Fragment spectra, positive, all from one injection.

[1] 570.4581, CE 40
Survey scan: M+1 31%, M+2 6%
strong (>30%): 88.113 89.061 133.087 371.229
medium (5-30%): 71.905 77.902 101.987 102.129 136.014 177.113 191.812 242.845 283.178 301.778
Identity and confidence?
Composition C29H64NO9+; not identified further. Likely class: Organooxygen compounds. This scan alone may not settle the call. Estimated probability 0.95. Retention 12.5 min.

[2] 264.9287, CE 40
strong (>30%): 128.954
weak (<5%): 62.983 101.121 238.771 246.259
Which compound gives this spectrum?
Likely inorganic or metal-containing ion. Estimated probability 0.65. Retention 12.8 min.

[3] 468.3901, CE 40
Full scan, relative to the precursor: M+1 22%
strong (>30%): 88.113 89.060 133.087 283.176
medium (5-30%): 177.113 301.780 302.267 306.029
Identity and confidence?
Best ion formula, uncertain: C24H54NO7+. Likely class: Organooxygen compounds. Estimated probability 0.77. Retention 12.7 min.

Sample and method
Sample origin: Homo sapiens
Instrument: Thermo Q Exactive HF hybrid Orbitrap
Strain: A549
Material: A549 cells
Treatment: mock infection (DMEM only)
Time: 4 days
Dataset: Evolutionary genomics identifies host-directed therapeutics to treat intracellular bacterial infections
